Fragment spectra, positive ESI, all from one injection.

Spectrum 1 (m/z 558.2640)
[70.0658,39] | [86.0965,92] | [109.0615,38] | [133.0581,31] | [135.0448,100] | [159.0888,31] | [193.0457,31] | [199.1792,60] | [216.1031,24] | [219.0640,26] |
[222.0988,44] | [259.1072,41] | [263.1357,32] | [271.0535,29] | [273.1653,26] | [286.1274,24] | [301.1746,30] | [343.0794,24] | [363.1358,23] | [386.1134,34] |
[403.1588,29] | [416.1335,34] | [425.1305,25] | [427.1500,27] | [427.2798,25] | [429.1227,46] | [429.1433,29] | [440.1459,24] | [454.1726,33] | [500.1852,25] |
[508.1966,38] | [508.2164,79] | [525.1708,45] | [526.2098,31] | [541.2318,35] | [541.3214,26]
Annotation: By mass alone: 86.0965 C5H12N+, 70.0658 C4H8N+. Possible markers: 86.0965 (leucine or isoleucine immonium), 70.0658 (proline immonium). Retention time: 3.7 min.

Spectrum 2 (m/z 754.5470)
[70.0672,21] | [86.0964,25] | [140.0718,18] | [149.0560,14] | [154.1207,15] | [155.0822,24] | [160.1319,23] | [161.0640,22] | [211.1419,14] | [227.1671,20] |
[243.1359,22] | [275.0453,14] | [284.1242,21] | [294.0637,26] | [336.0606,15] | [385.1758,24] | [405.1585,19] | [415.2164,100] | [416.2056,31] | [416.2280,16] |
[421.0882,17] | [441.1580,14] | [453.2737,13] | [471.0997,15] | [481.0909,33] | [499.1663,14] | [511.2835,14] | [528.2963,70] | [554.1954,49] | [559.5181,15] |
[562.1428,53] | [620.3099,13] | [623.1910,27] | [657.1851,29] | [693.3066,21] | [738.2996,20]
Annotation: By mass alone: 155.0822 C7H11N2O2+, 86.0964 C5H12N+. Possible markers: 86.0964 (leucine or isoleucine immonium). Retention time: 3.7 min.

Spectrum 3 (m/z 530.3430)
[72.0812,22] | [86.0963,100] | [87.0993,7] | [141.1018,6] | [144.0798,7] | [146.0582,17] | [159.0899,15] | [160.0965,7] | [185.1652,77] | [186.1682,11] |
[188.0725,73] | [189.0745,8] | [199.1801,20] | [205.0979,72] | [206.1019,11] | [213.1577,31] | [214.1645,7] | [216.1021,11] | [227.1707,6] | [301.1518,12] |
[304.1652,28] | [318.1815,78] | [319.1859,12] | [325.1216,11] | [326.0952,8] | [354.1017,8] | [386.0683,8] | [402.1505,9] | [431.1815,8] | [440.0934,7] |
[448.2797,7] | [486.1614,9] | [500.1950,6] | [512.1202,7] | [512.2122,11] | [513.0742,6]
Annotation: By mass alone: 86.0963 C5H12N+, 72.0812 C4H10N+. Possible markers: 86.0963 (leucine or isoleucine immonium). Retention time: 3.7 min.

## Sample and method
Species: Lecanicillium psalliotae
Instrument: Xevo TQ MS
Medium: oats
Strain: H35
Dataset: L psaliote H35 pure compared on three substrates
Tags: Hyperparasite fungi
MassIVE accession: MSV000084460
